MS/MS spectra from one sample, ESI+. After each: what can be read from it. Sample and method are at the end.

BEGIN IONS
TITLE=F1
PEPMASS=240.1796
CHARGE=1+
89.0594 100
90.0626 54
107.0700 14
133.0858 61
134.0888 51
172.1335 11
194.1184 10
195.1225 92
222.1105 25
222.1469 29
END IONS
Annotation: Ion formula C10H26NO5+; adduct and structure open. A better scan would help confirm this. Retention time: 96 s.

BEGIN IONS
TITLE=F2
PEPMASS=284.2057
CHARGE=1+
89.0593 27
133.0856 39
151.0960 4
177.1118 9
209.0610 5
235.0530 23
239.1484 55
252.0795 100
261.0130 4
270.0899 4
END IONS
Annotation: Best ion formula, uncertain: C12H30NO6+. Retention time: 101 s.

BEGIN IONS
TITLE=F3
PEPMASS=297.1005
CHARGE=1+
98.0596 9 C5H8NO+
99.0674 15
122.0709 57 C6H8N3+
167.0923 17 C7H11N4O+
168.0763 7 C7H10N3O2+
200.0484 23 C7H10N3O2S+ loss of C5H7NO
267.0897 5 C11H15N4O2S+ loss of CH2O
269.1420 10
279.0904 35 C12H15N4O2S+ loss of H2O
297.1021 100 C12H17N4O3S+ precursor
END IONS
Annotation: Best ion formula, uncertain: C12H17N4O3S+. Retention time: 96 s.

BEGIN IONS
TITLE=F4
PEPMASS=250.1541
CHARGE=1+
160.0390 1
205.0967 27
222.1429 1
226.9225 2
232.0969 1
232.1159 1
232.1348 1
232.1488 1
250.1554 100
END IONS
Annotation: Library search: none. Formula candidates: C13H20N3O2+ (42% of fragment height). Neutral losses: C2H7N to 205.0967. Retention time: 96 s.

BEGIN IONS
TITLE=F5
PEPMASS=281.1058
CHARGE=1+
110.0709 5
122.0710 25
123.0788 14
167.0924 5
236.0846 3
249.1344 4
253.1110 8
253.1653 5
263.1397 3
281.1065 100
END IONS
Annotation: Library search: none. Formula candidates: C12H17N4O2S+ (77% of fragment height). If right, neutral C12H16N4O2S, [M+H]+. Assuming C12H17N4O2S+: assigned ions: 253.1110 C11H17N4OS+, 249.1344 C12H17N4O2+, 236.0846 C11H14N3OS+, 167.0924 C7H11N4O+, 122.0710 C6H8N3+, 110.0709 C5H8N3+. Neutral losses: CO to 253.1110, CH3NO to 236.0846. Retention time: 103 s.

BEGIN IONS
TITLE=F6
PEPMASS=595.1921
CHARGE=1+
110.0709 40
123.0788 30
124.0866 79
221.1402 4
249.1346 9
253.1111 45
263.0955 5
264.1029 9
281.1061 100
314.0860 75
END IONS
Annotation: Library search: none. Formula: undetermined. By mass alone: 124.0866 C6H10N3+, 110.0709 C5H8N3+. Possible markers: 110.0709 (histidine immonium). Retention time: 93 s.

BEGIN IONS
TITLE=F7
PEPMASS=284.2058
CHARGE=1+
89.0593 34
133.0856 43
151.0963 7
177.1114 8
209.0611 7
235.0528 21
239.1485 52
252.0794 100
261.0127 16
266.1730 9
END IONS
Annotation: Best ion formula, uncertain: C12H30NO6+. Retention time: 88 s.

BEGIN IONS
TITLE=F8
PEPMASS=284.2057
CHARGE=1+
89.0593 32 C4H9O2+
133.0857 51 C6H13O3+
151.0964 6 C6H15O4+
177.1120 9
209.0615 6
235.0532 24
239.1485 69 C10H23O6+ loss of C2H7N
252.0797 100
261.0132 6
270.0895 5
END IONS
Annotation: C12H30NO6+; most likely C12H26O6 as [M+NH4]+. No structure assigned. Retention time: 99 s.

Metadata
Source given for the study: environmental samples
Mass spectrometer: LTQ Orbitrap Elite
Sample: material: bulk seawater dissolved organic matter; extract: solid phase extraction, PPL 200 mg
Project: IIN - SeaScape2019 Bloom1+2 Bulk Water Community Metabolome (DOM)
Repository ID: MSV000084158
